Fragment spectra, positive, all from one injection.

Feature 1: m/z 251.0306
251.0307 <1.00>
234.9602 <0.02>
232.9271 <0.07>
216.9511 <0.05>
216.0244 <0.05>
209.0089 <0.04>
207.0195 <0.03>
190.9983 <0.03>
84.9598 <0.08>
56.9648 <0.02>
Likely inorganic or metal-containing ion. This scan alone may not settle the call. Confidence 0.78. Energy setting: 53.

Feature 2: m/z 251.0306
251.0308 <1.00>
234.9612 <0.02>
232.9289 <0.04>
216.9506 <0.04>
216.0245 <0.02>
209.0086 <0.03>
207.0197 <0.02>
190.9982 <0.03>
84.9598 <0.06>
Likely inorganic or metal-containing ion. This scan alone may not settle the call. Confidence 0.78. Energy setting: 53.

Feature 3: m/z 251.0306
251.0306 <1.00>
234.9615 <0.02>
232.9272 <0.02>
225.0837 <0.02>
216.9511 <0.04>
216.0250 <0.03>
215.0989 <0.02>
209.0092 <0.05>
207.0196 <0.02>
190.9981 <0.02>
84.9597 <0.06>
Likely inorganic or metal-containing ion. This scan alone may not settle the call. Confidence 0.78. Energy setting: 53.

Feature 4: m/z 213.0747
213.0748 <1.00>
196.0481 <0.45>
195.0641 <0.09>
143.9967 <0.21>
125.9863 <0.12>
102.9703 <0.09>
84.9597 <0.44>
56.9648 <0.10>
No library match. No formula scored well. Mass differences fit NH3 to 196.0481, H2O to 195.0641. Energy setting: 53.

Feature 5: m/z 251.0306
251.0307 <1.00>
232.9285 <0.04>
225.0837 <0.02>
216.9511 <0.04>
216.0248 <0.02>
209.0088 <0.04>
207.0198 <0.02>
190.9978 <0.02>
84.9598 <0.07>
Likely inorganic or metal-containing ion. This scan alone may not settle the call. Confidence 0.78. Energy setting: 53.

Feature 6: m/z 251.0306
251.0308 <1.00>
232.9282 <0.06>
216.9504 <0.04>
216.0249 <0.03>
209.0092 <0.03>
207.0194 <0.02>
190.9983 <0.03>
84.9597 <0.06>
Likely inorganic or metal-containing ion. This scan alone may not settle the call. Confidence 0.78. Energy setting: 53.

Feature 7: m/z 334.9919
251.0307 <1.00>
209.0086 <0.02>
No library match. Formula candidates: C11H12ClN2O4S2+, score 0.12. Energy setting: 53.

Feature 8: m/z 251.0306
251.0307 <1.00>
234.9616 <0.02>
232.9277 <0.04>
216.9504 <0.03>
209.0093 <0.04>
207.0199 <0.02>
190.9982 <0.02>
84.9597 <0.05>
Likely inorganic or metal-containing ion. This scan alone may not settle the call. Confidence 0.78. Energy setting: 53.

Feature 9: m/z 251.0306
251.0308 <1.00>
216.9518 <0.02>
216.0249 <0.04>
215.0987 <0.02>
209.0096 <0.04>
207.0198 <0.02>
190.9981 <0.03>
Likely inorganic or metal-containing ion. This scan alone may not settle the call. Confidence 0.78. Energy setting: 53.

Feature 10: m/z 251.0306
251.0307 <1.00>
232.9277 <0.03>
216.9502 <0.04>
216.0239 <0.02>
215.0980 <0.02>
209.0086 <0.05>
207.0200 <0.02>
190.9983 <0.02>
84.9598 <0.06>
Likely inorganic or metal-containing ion. This scan alone may not settle the call. Confidence 0.78. Energy setting: 53.

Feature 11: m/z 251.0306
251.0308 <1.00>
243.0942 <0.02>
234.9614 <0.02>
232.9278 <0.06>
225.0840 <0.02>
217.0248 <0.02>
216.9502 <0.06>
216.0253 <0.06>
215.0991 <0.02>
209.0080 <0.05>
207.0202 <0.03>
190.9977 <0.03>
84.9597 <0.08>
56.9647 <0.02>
Likely inorganic or metal-containing ion. This scan alone may not settle the call. Confidence 0.78. Energy setting: 53.

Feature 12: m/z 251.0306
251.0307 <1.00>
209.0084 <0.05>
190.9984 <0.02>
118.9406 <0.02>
Likely inorganic or metal-containing ion. This scan alone may not settle the call. Confidence 0.78. Energy setting: 53.

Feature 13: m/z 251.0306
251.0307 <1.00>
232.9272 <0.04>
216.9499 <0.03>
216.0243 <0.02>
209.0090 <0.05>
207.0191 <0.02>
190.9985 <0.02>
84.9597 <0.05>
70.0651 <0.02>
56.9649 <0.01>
Likely inorganic or metal-containing ion. This scan alone may not settle the call. Confidence 0.78. Energy setting: 53.

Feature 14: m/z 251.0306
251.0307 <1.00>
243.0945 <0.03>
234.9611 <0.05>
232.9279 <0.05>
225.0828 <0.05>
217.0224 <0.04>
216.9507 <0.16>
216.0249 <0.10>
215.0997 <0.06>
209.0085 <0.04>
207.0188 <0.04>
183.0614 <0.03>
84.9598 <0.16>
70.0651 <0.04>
Likely inorganic or metal-containing ion. This scan alone may not settle the call. Confidence 0.78. Energy setting: 53.

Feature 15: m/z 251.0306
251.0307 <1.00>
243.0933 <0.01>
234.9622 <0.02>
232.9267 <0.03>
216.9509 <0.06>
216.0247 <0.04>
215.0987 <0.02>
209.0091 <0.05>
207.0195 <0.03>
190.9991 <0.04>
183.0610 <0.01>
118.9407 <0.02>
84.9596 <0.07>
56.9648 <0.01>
Likely inorganic or metal-containing ion. This scan alone may not settle the call. Confidence 0.78. Energy setting: 53.

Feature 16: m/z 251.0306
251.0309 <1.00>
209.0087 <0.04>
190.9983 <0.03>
Likely inorganic or metal-containing ion. This scan alone may not settle the call. Confidence 0.78. Energy setting: 53.

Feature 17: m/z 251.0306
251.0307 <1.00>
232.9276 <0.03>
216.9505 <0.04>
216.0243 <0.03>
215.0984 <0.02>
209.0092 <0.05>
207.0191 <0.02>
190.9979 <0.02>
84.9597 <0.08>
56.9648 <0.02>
Likely inorganic or metal-containing ion. This scan alone may not settle the call. Confidence 0.78. Energy setting: 53.

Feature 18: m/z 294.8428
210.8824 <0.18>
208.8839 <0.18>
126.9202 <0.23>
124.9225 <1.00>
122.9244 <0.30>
Likely inorganic or metal-containing ion. Confidence 0.80. Energy setting: 53.

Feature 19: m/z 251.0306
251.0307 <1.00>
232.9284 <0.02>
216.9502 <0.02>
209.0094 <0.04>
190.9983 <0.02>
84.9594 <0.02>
Likely inorganic or metal-containing ion. Confidence 0.80. Energy setting: 53.

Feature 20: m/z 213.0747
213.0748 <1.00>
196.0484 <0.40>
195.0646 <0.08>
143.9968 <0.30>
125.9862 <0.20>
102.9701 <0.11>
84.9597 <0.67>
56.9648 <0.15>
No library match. No formula scored well. Mass differences fit NH3 to 196.0484, H2O to 195.0646. Energy setting: 53.

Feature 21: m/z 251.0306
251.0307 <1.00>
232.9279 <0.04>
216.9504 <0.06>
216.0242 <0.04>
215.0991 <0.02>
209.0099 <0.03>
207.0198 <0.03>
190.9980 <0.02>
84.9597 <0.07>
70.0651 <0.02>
Likely inorganic or metal-containing ion. This scan alone may not settle the call. Confidence 0.78. Energy setting: 53.

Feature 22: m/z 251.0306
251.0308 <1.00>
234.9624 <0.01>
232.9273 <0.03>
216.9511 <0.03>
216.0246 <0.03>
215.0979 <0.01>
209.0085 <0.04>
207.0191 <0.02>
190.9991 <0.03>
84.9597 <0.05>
Likely inorganic or metal-containing ion. This scan alone may not settle the call. Confidence 0.78. Energy setting: 53.

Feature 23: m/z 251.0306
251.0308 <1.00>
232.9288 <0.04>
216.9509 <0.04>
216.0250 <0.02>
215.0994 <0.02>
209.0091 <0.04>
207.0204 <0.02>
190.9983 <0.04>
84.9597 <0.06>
Likely inorganic or metal-containing ion. This scan alone may not settle the call. Confidence 0.78. Energy setting: 53.

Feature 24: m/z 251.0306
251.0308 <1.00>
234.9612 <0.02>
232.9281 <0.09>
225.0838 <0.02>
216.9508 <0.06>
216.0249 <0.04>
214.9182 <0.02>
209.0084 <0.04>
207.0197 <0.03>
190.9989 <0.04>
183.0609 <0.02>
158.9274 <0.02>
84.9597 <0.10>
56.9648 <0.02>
Likely inorganic or metal-containing ion. This scan alone may not settle the call. Confidence 0.78. Energy setting: 53.

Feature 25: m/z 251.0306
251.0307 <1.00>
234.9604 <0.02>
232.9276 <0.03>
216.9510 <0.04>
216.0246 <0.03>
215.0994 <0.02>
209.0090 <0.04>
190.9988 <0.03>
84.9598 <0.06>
Likely inorganic or metal-containing ion. This scan alone may not settle the call. Confidence 0.78. Energy setting: 53.

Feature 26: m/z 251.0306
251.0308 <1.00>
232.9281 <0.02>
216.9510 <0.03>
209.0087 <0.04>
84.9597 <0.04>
Likely inorganic or metal-containing ion. Confidence 0.80. Energy setting: 53.

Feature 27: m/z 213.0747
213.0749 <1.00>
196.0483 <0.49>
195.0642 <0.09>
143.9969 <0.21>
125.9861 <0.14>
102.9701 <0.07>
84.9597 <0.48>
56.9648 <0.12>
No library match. No formula scored well. Mass differences fit NH3 to 196.0483, H2O to 195.0642. Energy setting: 53.

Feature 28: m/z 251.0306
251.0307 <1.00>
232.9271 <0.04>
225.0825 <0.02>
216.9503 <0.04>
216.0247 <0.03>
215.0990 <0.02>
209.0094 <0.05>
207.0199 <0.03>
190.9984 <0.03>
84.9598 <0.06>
Likely inorganic or metal-containing ion. This scan alone may not settle the call. Confidence 0.78. Energy setting: 53.

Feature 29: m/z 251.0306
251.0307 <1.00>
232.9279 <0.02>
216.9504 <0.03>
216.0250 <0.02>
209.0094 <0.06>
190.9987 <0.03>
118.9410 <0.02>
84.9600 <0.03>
Likely inorganic or metal-containing ion. This scan alone may not settle the call. Confidence 0.78. Energy setting: 53.
